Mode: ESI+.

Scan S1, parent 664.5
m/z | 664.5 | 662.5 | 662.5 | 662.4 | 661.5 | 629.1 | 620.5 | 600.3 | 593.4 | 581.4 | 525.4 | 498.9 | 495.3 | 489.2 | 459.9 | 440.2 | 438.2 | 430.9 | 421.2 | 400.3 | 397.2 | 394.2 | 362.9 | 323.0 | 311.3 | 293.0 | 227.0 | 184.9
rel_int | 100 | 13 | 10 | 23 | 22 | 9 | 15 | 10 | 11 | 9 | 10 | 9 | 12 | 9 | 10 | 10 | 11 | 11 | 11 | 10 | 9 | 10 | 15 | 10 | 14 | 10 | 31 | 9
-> Best ion formula, uncertain: C42H64O4P+. What was isolated is the M+1 isotope of that ion. Retention 738 s.

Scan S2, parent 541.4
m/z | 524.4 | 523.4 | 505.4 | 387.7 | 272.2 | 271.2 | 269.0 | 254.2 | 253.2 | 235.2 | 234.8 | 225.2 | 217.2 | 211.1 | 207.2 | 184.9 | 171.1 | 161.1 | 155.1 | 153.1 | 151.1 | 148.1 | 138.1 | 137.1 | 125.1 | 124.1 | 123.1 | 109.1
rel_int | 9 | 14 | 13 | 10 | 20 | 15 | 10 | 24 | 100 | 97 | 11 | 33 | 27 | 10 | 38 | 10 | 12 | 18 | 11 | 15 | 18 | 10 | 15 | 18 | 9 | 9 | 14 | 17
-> Assigned ions: 253.2 C16H29O2+, 235.2 C16H27O+. Best ion formula, uncertain: C32H61O6+. (p = 0.74). Retention 504 s.

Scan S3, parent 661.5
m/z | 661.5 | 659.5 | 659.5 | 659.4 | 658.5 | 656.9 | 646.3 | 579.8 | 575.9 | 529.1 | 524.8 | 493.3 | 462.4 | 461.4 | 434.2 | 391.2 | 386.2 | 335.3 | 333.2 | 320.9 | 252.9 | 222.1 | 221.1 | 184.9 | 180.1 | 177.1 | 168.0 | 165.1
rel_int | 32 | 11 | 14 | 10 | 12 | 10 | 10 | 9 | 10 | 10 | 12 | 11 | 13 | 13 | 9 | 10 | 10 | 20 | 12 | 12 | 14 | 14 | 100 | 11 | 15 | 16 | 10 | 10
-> Best ion formula, uncertain: C39H74NaO6+. This ion alone may not settle the call. (p = 0.83). Retention 656 s.

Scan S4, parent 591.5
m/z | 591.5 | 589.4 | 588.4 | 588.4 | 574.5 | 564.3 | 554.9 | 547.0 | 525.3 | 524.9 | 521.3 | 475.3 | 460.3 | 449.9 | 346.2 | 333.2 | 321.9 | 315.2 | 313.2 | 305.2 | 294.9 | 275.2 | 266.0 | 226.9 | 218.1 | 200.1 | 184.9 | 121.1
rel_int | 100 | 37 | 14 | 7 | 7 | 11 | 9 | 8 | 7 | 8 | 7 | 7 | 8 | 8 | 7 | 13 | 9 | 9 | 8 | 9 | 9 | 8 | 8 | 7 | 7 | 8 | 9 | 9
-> Best ion formula, uncertain: C34H64NaO6+. This ion alone may not settle the call. Retention 617 s.

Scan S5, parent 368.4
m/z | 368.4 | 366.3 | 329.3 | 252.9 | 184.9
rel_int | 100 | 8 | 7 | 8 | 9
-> Best ion formula, uncertain: C25H54N+. Retention 627 s.

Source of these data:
Source: Cyanobacteria
Acquired on: maXis
Study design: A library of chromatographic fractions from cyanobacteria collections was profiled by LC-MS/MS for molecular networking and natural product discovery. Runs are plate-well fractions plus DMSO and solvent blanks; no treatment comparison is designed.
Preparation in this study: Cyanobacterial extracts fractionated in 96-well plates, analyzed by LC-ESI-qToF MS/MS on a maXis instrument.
Method: LC-ESI-qToF MS/MS, maXis
Project: Cyanobacteria
MassIVE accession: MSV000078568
